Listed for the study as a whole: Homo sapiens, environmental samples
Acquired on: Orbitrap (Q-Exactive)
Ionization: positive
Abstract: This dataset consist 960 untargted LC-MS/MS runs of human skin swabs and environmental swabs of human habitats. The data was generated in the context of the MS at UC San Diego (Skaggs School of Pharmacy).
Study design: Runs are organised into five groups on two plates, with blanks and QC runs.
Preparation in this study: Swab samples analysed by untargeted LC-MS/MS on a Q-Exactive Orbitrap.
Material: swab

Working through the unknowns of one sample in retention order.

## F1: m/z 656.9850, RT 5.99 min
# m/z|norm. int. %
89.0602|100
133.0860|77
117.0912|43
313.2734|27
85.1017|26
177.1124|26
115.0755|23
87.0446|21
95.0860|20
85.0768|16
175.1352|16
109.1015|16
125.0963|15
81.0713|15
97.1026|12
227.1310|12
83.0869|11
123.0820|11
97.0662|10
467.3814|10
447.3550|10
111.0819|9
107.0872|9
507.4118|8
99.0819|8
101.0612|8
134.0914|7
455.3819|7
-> Low-mass fragments fit 117.0912 C6H13O2+, 115.0755 C6H11O2+, 109.1015 C8H13+, 95.0860 C7H11+, 89.0602 C4H9O2+, 87.0446 C4H7O2+, 85.1017 C6H13+, 85.0768 C4H9N2+.

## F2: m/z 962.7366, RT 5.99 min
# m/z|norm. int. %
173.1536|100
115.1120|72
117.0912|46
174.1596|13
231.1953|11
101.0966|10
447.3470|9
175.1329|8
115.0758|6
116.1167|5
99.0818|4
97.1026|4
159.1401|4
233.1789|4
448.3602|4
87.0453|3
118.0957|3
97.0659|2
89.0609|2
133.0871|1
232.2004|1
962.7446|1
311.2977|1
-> Ion formula probably C49H104NO16+. (p = 0.50).
Structure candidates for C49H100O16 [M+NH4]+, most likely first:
  0.13 CCCCOCC(C)OCC(C)OCC(C)OCC(C)OCC(C)OCC(C)OCC(C)OCC(C)OCC(C)OCC(C)OCC(C)OCC(C)OCC(C)OCC(C)OCC(C)O (in silico)
  0.87 something else
Peaks:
  m/z 962.7446 precursor
  m/z 447.3470 C28H47O4+
  m/z 231.1953 C13H27O3+
  m/z 175.1329 C9H19O3+
  m/z 173.1536 C10H21O2+
  m/z 117.0912 C6H13O2+
  m/z 115.1120 C7H15O+
  m/z 115.0758 C6H11O2+
  m/z 101.0966 C6H13O+

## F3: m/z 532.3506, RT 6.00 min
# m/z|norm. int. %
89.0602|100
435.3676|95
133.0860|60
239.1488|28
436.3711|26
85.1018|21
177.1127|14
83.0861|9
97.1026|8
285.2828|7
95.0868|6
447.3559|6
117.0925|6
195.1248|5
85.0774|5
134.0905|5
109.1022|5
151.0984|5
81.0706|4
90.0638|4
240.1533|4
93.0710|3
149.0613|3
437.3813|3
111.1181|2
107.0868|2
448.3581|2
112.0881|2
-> [M+NH4]+ of C24H50O9S; a weak lead is CCCCCCCCCCCCCCOCCOCCOCCOCCOCCOS(=O)(=O)O or something close to it. (p = 0.58).
Structure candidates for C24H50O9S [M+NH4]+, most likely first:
  0.58 CCCCCCCCCCCCCCOCCOCCOCCOCCOCCOS(=O)(=O)O
  0.42 something else
Peaks:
  m/z 435.3676 C24H51O6+ loss of H3NO3S
  m/z 239.1488 C10H23O6+
  m/z 177.1127 C8H17O4+
  m/z 109.1022 C8H13+
  m/z 89.0602 C4H9O2+
  m/z 85.1018 C6H13+
  m/z 83.0861 C6H11+

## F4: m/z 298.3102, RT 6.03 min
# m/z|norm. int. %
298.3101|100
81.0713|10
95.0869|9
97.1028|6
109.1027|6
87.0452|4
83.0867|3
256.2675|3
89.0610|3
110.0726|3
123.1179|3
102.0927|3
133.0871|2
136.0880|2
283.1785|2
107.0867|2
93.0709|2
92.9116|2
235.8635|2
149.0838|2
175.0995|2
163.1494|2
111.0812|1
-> Composition C19H40NO+; not identified further.

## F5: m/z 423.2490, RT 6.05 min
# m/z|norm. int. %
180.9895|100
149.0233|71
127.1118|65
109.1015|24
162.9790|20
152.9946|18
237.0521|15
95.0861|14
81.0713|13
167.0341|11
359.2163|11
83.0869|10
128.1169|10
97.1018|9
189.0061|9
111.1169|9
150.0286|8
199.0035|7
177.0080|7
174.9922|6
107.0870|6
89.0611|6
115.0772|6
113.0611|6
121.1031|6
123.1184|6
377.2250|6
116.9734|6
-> Ion formula probably C20H40O7P+. This scan alone may not settle the call. (p = 0.62).
Structure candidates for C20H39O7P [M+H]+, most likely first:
  0.21 dibutyl 2-dibutoxyphosphorylbutanedioate, CCCCOC(=O)CC(C(=O)OCCCC)P(=O)(OCCCC)OCCCC
  0.06 (1,4-dioctoxy-1,4-dioxobutan-2-yl)phosphonic acid, CCCCCCCCOC(=O)CC(C(=O)OCCCCCCCC)P(=O)(O)O
  0.73 something else
Peaks:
  m/z 237.0521 C8H14O6P+
  m/z 180.9895 C4H6O6P+
  m/z 167.0341 C8H7O4+
  m/z 162.9790 C4H4O5P+
  m/z 152.9946 C3H6O5P+
  m/z 149.0233 C8H5O3+
  m/z 127.1118 C8H15O+
  m/z 116.9734 C3H2O3P+
  m/z 111.1169 C8H15+
  m/z 109.1015 C8H13+
  m/z 97.1018 C7H13+
  m/z 95.0861 C7H11+

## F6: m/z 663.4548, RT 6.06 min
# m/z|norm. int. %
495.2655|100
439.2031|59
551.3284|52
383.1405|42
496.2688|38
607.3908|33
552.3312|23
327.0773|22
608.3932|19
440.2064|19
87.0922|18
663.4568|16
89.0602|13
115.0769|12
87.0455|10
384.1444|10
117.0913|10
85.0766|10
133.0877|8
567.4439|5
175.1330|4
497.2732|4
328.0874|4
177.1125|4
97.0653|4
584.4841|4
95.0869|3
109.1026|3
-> [M+H]+ of C42H63O4P, probably Tris(2,4-di-tert-butylphenyl)phosphate, CC(C)(C)c1ccc(OP(=O)(Oc2ccc(C(C)(C)C)cc2C(C)(C)C)Oc2ccc(C(C)(C)C)cc2C(C)(C)C)c(C(C)(C)C)c1. (p = 0.81).
Structure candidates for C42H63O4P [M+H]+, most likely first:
  0.81 Tris(2,4-di-tert-butylphenyl)phosphate, CC(C)(C)c1ccc(OP(=O)(Oc2ccc(C(C)(C)C)cc2C(C)(C)C)Oc2ccc(C(C)(C)C)cc2C(C)(C)C)c(C(C)(C)C)c1
  0.19 something else
Peaks:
  m/z 663.4568 precursor
  m/z 607.3908 C38H56O4P+ loss of C4H8
  m/z 551.3284 C34H48O4P+
  m/z 495.2655 C30H40O4P+
  m/z 439.2031 C26H32O4P+
  m/z 383.1405 C22H24O4P+
  m/z 327.0773 C18H16O4P+

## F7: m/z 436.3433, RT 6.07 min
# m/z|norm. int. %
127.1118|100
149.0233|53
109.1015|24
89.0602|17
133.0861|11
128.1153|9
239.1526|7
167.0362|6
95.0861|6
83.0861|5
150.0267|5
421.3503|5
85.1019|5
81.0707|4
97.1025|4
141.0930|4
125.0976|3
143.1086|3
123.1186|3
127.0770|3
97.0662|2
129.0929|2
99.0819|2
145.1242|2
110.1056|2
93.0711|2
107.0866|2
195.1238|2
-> Likely formula C26H42O4 ([M+NH4]+, ion C26H46NO4+). Class: Benzene and substituted derivatives. This scan alone may not settle the call. (p = 0.74).
Structure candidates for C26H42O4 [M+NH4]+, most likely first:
  0.07 Dinonyl phthalate, CCCCCCCCCOC(=O)c1ccccc1C(=O)OCCCCCCCCC
  0.03 dinonan-2-yl benzene-1,3-dicarboxylate, CCCCCCCC(C)OC(=O)c1cccc(C(=O)OC(C)CCCCCCC)c1
  0.90 something else
Peaks:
  m/z 149.0233 C8H5O3+
  m/z 127.1118 C8H15O+
  m/z 109.1015 C8H13+
  m/z 95.0861 C7H11+
  m/z 85.1019 C6H13+
  m/z 83.0861 C6H11+
  m/z 81.0707 C6H9+

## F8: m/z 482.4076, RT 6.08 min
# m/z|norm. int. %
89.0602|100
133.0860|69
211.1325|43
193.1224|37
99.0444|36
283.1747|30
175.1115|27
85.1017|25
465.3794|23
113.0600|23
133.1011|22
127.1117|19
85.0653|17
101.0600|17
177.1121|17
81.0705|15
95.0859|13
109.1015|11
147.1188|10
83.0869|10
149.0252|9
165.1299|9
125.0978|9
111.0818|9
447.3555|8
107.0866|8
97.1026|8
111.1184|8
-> Likely formula C25H52O7 ([M+NH4]+, ion C25H56NO7+). This scan alone may not settle the call. (p = 0.76).
Structure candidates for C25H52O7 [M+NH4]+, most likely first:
  0.28 CCCCCCCCCCCCCOCCOCCOCCOCCOCCOCCO
  0.09 CC(C)CCCCCCCCCCOCCOCCOCCOCCOCCOCCO
  0.63 something else
Peaks:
  m/z 465.3794 C25H53O7+ loss of NH3
  m/z 283.1747 C12H27O7+
  m/z 211.1325 C12H19O3+
  m/z 193.1224 C12H17O2+
  m/z 175.1115 C12H15O+
  m/z 127.1117 C8H15O+
  m/z 113.0600 C6H9O2+
  m/z 109.1015 C8H13+
  m/z 101.0600 C5H9O2+
  m/z 99.0444 C5H7O2+
  m/z 95.0859 C7H11+
  m/z 85.1017 C6H13+
  m/z 85.0653 C5H9O+
  m/z 81.0705 C6H9+

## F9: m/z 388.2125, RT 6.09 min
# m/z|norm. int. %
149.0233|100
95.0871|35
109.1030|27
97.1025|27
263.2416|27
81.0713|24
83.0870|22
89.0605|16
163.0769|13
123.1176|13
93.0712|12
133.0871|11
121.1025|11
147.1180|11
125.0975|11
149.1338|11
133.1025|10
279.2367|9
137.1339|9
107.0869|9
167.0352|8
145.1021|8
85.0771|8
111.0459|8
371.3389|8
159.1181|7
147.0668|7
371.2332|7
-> Ion formula probably C22H30NO5+.

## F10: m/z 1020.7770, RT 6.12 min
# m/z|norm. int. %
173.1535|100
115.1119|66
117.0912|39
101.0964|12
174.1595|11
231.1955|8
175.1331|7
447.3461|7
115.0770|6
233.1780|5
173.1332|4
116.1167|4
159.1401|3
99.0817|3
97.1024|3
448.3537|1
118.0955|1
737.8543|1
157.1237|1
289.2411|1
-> Ion formula probably C52H110NO17+. (p = 0.64).
Structure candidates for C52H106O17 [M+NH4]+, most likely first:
  0.48 CCCCOCC(C)OCC(C)OCC(C)OCC(C)OCC(C)OCC(C)OCC(C)OCC(C)OCC(C)OCC(C)OCC(C)OCC(C)OCC(C)OCC(C)OCC(C)OCC(C)O
  0.52 something else
Peaks:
  m/z 447.3461 C28H47O4+
  m/z 231.1955 C13H27O3+
  m/z 175.1331 C9H19O3+
  m/z 173.1535 C10H21O2+
  m/z 117.0912 C6H13O2+
  m/z 115.1119 C7H15O+
  m/z 101.0964 C6H13O+

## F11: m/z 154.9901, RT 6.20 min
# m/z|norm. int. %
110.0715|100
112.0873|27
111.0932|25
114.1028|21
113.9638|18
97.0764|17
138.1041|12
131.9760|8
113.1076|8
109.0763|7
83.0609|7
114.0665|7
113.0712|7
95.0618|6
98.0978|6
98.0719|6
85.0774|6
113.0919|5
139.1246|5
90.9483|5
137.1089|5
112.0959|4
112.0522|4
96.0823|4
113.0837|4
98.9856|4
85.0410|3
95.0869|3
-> Unassigned.

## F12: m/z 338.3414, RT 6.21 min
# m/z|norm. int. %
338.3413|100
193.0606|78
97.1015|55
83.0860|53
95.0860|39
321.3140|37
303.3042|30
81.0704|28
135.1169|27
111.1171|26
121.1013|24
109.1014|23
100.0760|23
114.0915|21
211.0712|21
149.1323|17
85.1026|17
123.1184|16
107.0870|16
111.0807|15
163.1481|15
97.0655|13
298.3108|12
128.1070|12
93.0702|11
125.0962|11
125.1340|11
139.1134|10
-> Composition C22H44NO+; not identified further. Class: Fatty Acyls. (p = 1.00).
Peaks:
  m/z 338.3413 precursor
  m/z 321.3140 C22H41O+ loss of NH3
  m/z 303.3042 C22H39+ loss of H2O + NH3
  m/z 298.3108 C19H40NO+ loss of C3H4
  m/z 163.1481 C12H19+
  m/z 149.1323 C11H17+
  m/z 135.1169 C10H15+
  m/z 128.1070 C7H14NO+
  m/z 114.0915 C6H12NO+
  m/z 111.1171 C8H15+
  m/z 111.0807 C7H11O+
  m/z 109.1014 C8H13+
  m/z 100.0760 C5H10NO+
  m/z 97.1015 C7H13+
  m/z 97.0655 C6H9O+
  m/z 95.0860 C7H11+
  m/z 93.0702 C7H9+
  m/z 83.0860 C6H11+
  m/z 81.0704 C6H9+

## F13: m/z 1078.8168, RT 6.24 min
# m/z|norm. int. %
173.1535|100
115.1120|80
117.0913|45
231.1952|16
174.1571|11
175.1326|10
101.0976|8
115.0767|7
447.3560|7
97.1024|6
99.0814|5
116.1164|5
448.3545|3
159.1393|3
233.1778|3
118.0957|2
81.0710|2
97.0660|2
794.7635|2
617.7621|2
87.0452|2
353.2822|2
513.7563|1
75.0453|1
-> Low-mass fragments fit 117.0913 C6H13O2+, 115.1120 C7H15O+.

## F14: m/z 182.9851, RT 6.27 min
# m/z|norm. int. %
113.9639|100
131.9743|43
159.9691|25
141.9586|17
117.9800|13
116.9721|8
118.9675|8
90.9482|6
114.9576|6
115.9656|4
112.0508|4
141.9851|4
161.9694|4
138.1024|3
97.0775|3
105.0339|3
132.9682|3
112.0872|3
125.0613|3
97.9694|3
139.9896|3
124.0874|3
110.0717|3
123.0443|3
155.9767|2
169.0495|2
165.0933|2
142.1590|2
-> Reads as inorganic or metal-containing ion. (p = 0.80)

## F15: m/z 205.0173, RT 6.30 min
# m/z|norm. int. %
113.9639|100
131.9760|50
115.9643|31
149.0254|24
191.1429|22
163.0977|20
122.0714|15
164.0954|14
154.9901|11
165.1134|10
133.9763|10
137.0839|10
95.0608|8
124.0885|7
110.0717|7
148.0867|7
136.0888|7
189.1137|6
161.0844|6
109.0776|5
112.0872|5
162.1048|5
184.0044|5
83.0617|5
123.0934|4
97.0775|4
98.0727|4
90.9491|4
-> Reads as iron adduct ion (FeC7H9N4+). (p = 0.77)

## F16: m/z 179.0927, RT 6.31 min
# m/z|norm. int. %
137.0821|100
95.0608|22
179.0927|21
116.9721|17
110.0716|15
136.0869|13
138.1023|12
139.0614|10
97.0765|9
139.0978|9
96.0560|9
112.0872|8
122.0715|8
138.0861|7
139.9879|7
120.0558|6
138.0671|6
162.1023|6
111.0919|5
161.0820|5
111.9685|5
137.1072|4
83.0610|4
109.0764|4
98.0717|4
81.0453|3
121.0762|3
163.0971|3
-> Likely formula C8H10N4O ([M+H]+, ion C8H11N4O+). (p = 0.84).
Peaks:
  m/z 179.0927 precursor
  m/z 161.0820 C8H9N4+ loss of H2O
  m/z 139.0614 C5H7N4O+ loss of C3H4
  m/z 138.0671 C6H8N3O+ loss of C2H3N
  m/z 137.0821 C6H9N4+ loss of C2H2O
  m/z 136.0869 C7H10N3+ loss of HNCO
  m/z 122.0715 C6H8N3+ loss of C2H3NO
  m/z 120.0558 C6H6N3+ loss of C2H5NO
  m/z 112.0872 C5H10N3+ loss of C3HNO
  m/z 111.0919 C6H11N2+ loss of C2N2O
  m/z 110.0716 C5H8N3+ loss of C3H3NO
  m/z 97.0765 C5H9N2+ loss of C3H2N2O
  m/z 96.0560 C4H6N3+ loss of C4H5NO
  m/z 95.0608 C5H7N2+ loss of C3H4N2O

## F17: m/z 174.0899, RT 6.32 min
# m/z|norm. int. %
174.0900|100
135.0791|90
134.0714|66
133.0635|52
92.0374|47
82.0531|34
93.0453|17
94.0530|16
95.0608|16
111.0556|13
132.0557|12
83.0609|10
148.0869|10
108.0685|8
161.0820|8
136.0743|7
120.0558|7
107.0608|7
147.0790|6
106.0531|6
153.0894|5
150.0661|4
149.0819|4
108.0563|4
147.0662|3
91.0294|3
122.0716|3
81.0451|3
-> Low-mass fragments fit 134.0714 C7H8N3+, 132.0557 C7H6N3+, 120.0558 C6H6N3+, 107.0608 C6H7N2+, 95.0608 C5H7N2+.

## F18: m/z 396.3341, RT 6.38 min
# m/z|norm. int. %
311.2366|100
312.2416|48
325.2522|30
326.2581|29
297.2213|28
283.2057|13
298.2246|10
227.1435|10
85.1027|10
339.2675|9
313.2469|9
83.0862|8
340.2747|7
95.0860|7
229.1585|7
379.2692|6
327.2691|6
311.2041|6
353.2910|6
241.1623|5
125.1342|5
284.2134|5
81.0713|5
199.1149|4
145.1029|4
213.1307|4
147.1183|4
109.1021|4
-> Low-mass fragments fit 95.0860 C7H11+, 83.0862 C6H11+.

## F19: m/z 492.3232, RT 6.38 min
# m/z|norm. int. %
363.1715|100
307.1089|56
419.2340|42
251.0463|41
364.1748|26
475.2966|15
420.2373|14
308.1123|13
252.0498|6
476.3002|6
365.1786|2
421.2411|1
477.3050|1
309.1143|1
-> [M+NH4]+ of C28H43O4P; best candidate, uncertain: bis(2,4-ditert-butylphenyl) hydrogen phosphate, CC(C)(C)c1ccc(OP(=O)(O)Oc2ccc(C(C)(C)C)cc2C(C)(C)C)c(C(C)(C)C)c1. Class: Organic phosphoric acids and derivatives. (p = 0.64).
Structure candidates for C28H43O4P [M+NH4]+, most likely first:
  0.64 bis(2,4-ditert-butylphenyl) hydrogen phosphate, CC(C)(C)c1ccc(OP(=O)(O)Oc2ccc(C(C)(C)C)cc2C(C)(C)C)c(C(C)(C)C)c1
  0.04 bis(2,6-ditert-butylphenyl) hydrogen phosphate, CC(C)(C)c1cccc(C(C)(C)C)c1OP(=O)(O)Oc1c(C(C)(C)C)cccc1C(C)(C)C
  0.03 bis(3,5-ditert-butylphenyl) hydrogen phosphate, CC(C)(C)c1cc(OP(=O)(O)Oc2cc(C(C)(C)C)cc(C(C)(C)C)c2)cc(C(C)(C)C)c1
  0.29 something else
Peaks:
  m/z 475.2966 C28H44O4P+ loss of NH3
  m/z 419.2340 C24H36O4P+ loss of C4H11N
  m/z 363.1715 C20H28O4P+
  m/z 307.1089 C16H20O4P+
  m/z 251.0463 C12H12O4P+
